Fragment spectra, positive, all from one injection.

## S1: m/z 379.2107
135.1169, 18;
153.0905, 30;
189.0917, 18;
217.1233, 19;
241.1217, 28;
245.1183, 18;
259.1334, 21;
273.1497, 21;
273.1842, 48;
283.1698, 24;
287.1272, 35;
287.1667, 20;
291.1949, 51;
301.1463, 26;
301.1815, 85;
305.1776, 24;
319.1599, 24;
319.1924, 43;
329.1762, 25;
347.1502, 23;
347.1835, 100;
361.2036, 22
Ion formula probably C21H31O6+. This scan alone may not settle the call. Eluted at 496 s.

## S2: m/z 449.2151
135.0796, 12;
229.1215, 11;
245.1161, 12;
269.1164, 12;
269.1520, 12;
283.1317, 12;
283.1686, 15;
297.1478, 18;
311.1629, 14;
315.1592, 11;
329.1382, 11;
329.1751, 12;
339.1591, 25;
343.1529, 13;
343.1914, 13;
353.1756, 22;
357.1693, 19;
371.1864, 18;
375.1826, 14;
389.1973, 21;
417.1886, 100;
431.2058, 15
Precursor loses CH4O to 417.1886, C6H12O6 to 269.1520. Small ions: 135.0796 C9H11O+. Formula: undetermined. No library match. Eluted at 497 s.

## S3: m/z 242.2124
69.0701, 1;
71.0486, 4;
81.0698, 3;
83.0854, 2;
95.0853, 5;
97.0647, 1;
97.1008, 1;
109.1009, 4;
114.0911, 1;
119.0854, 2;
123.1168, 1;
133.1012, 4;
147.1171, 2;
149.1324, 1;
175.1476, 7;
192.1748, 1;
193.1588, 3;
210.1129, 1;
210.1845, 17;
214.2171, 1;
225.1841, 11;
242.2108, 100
[M+H]+ of C14H27NO2; a weak lead is methyl (Z)-13-aminotridec-8-enoate, COC(=O)CCCCCCC=CCCCCN or something close to it. Confidence 0.52. Eluted at 500 s.
Candidates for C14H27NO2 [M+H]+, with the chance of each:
- 0.52 methyl (Z)-13-aminotridec-8-enoate, COC(=O)CCCCCCC=CCCCCN
- 0.48 not listed
Fragment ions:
- 69.0701: C5H9+
- 71.0486: C4H7O+
- 81.0698: C6H9+
- 83.0854: C6H11+
- 95.0853: C7H11+
- 97.0647: C6H9O+
- 97.1008: C7H13+
- 109.1009: C8H13+
- 114.0911: C6H12NO+
- 119.0854: C9H11+
- 123.1168: C9H15+
- 133.1012: C10H13+
- 147.1171: C11H15+
- 149.1324: C11H17+
- 175.1476: C13H19+
- 192.1748: C13H22N+
- 193.1588: C13H21O+
- 210.1845: C13H24NO+
- 225.1841: C14H25O2+
- 242.2108: C14H28NO2+ precursor

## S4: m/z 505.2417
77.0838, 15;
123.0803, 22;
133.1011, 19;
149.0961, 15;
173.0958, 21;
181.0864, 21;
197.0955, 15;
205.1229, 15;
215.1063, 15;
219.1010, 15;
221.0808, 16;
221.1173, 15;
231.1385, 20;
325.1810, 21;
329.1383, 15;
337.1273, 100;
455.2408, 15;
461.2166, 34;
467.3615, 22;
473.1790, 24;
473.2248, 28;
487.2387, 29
Ion formula probably C27H37O9+. This scan alone may not settle the call. Confidence 0.89. Eluted at 507 s.
Fragment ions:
- 123.0803: C8H11O+
- 133.1011: C10H13+
- 149.0961: C10H13O+
- 173.0958: C12H13O+
- 197.0955: C14H13O+
- 215.1063: C14H15O2+
- 219.1010: C13H15O3+
- 221.0808: C12H13O4+
- 221.1173: C13H17O3+
- 329.1383: C19H21O5+
- 337.1273: C17H21O7+
- 461.2166: C25H33O8+

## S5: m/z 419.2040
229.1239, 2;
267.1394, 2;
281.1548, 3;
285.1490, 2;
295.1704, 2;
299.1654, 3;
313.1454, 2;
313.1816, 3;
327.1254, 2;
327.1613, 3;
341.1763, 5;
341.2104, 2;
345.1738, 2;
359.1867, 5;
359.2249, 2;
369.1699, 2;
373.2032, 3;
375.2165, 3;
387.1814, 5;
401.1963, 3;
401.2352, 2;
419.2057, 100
Ion formula probably C23H31O7+. This scan alone may not settle the call. Eluted at 508 s.

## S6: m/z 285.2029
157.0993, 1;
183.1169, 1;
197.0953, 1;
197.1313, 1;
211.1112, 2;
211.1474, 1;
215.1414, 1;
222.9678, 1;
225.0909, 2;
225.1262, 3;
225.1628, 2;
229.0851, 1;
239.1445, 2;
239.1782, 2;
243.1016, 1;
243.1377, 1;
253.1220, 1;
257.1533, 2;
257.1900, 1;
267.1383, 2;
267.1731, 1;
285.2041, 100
Ion formula C14H30NaO4+; adduct and structure open. Another ion of the same compound would help confirm this. Eluted at 511 s.

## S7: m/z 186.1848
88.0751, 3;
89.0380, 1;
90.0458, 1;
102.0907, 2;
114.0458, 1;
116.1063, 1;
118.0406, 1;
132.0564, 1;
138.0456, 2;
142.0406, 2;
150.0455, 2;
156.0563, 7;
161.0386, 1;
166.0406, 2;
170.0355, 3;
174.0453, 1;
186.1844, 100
Ion formula probably C11H24NO+. This spectrum alone may not be enough to confirm it. Eluted at 521 s.

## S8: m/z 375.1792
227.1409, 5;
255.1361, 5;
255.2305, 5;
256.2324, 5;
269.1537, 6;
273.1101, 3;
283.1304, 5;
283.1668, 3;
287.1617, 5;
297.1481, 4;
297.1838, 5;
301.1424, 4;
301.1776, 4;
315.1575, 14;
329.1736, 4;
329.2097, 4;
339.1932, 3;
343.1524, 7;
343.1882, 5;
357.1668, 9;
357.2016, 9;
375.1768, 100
Likely formula C21H26O6 ([M+H]+, ion C21H27O6+). Eluted at 521 s.

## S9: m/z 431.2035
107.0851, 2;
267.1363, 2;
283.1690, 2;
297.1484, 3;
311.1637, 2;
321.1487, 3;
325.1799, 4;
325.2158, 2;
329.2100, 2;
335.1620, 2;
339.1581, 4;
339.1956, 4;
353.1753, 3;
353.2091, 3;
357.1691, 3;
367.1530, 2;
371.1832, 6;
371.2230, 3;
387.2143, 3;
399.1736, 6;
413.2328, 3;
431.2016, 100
Ion formula probably C22H32NaO7+. Confidence 0.86. Eluted at 523 s.
Fragment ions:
- 107.0851: C8H11+
- 283.1690: C19H23O2+
- 297.1484: C19H21O3+
- 311.1637: C20H23O3+
- 325.1799: C21H25O3+
- 329.2100: C21H29O3+
- 335.1620: C22H23O3+
- 339.1581: C21H23O4+
- 357.1691: C21H25O5+
- 371.1832: C22H27O5+
- 387.2143: C21H32NaO5+
- 431.2016: C22H32NaO7+ precursor

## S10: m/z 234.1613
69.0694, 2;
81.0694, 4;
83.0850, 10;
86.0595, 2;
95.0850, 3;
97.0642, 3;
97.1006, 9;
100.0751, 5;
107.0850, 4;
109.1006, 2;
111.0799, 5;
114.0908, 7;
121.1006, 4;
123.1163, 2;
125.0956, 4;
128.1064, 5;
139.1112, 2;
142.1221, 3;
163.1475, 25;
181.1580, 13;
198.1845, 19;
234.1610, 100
Ion formula probably C12H25ClNO+. Confidence 0.79. Eluted at 528 s.
Fragment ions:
- 69.0694: C5H9+
- 81.0694: C6H9+
- 83.0850: C6H11+
- 86.0595: C4H8NO+
- 95.0850: C7H11+
- 97.0642: C6H9O+
- 97.1006: C7H13+
- 100.0751: C5H10NO+
- 107.0850: C8H11+
- 109.1006: C8H13+
- 111.0799: C7H11O+
- 114.0908: C6H12NO+
- 121.1006: C9H13+
- 123.1163: C9H15+
- 125.0956: C8H13O+
- 128.1064: C7H14NO+
- 142.1221: C8H16NO+
- 198.1845: C12H24NO+
- 234.1610: C12H25ClNO+ precursor

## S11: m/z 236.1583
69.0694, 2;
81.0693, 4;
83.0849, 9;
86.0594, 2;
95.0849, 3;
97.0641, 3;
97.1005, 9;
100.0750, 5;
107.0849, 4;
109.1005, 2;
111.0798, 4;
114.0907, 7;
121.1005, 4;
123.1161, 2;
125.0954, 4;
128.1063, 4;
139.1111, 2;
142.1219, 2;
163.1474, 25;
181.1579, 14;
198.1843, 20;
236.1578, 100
Ion formula probably C12H25ClNO+. What was isolated is the M+2 isotope of that ion. Confidence 0.73. Eluted at 528 s.

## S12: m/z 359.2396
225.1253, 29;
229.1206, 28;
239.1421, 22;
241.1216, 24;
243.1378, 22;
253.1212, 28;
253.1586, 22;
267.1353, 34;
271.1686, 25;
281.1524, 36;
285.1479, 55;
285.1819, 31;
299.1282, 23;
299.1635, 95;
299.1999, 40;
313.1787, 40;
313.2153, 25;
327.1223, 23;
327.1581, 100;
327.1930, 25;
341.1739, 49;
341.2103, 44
Reads as calcium adduct ion (CaC17H39N2OS+). Confidence 0.52. Eluted at 532 s.

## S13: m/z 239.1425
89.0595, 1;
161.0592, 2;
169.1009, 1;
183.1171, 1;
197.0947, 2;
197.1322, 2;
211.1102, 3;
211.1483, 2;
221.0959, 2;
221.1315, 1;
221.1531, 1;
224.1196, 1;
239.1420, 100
Ion formula probably C17H19O+. Confidence 0.85. Eluted at 534 s.
Fragment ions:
- 169.1009: C13H13+
- 183.1171: C14H15+
- 197.0947: C14H13O+
- 197.1322: C15H17+
- 211.1102: C15H15O+
- 211.1483: C16H19+
- 221.1315: C17H17+
- 224.1196: C16H16O+•
- 239.1420: C17H19O+ precursor

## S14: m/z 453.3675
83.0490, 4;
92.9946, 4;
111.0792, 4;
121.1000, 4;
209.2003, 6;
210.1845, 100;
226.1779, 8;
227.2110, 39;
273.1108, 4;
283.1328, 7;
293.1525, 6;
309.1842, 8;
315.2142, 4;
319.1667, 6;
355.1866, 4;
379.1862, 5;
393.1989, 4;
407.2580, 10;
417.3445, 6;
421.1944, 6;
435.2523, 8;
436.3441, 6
Ion formula probably C26H49N2O4+. Confidence 0.60. Eluted at 535 s.
Fragment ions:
- 83.0490: C5H7O+
- 209.2003: C13H25N2+
- 210.1845: C13H24NO+
- 227.2110: C13H27N2O+
- 417.3445: C26H45N2O2+

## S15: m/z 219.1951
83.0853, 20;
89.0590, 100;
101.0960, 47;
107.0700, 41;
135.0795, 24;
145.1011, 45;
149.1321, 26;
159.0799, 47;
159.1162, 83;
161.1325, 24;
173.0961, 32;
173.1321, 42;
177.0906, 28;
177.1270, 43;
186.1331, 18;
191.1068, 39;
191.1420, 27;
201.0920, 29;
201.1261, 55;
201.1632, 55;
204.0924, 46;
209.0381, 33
Ion formula probably C12H27O3+. Eluted at 537 s.

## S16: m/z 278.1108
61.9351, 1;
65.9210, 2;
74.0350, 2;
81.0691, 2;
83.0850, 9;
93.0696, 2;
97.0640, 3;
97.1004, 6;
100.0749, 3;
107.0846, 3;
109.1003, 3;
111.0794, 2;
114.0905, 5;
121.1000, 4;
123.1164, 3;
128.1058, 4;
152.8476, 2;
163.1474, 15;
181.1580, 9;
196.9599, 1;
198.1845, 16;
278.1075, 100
Small ions: 109.1003 C8H13+, 107.0846 C8H11+, 97.1004 C7H13+, 93.0696 C7H9+, 83.0850 C6H11+, 81.0691 C6H9+. Formula: undetermined. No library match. Eluted at 539 s.

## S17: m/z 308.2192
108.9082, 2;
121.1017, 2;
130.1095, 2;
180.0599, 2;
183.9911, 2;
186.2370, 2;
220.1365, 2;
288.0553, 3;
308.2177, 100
Ion formula C16H31NNaO3+; adduct and structure open. Another ion of the same compound would help confirm this. Eluted at 543 s.

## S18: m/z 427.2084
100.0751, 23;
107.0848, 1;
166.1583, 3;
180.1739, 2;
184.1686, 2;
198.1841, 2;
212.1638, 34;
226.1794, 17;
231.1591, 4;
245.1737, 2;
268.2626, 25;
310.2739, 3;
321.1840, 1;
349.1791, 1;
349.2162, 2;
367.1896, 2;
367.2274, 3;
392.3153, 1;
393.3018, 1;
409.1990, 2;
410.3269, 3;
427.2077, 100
Small ions: 166.1583 C11H20N+, 100.0751 C5H10NO+. Formula: undetermined. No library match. Eluted at 546 s.

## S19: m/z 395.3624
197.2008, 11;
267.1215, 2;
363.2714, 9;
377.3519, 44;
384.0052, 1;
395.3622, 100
Ion formula C24H47N2O2+; adduct and structure open. This scan alone may not settle the call. Confidence 0.96. Eluted at 546 s.
Fragment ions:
- 197.2008: C12H25N2+
- 377.3519: C24H45N2O+
- 395.3622: C24H47N2O2+ precursor

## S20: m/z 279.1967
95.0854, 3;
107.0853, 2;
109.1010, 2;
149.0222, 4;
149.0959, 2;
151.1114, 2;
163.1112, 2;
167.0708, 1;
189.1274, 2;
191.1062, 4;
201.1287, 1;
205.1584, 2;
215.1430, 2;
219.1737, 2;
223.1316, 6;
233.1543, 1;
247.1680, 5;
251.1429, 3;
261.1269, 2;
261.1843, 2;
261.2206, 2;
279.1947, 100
Precursor loses C2H6O to 233.1543. Small ions: 163.1112 C11H15O+, 151.1114 C10H15O+, 149.0959 C10H13O+, 109.1010 C8H13+, 107.0853 C8H11+, 95.0854 C7H11+. Formula: undetermined. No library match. Eluted at 556 s.

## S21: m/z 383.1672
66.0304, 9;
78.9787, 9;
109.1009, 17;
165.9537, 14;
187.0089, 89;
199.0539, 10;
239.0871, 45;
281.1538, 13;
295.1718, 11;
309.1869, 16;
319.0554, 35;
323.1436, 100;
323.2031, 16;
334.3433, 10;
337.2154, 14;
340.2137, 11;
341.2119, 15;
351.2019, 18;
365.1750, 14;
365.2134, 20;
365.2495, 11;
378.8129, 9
Ion formula probably C17H28NaO8+. Eluted at 565 s.

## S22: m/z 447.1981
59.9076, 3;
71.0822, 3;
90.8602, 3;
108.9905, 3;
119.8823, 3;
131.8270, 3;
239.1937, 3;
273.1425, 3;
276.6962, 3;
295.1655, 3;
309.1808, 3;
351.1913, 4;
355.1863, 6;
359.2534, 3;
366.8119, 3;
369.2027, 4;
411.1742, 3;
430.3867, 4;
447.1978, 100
Ion formula C22H32NaO8+; adduct and structure open. Eluted at 568 s.

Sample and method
Source given for the study: environmental samples
Mass spectrometer: Q Exactive
Material: deep seawater dissolved organic matter
Setting: Station M, Pacific, deep water (>500 m)
Title: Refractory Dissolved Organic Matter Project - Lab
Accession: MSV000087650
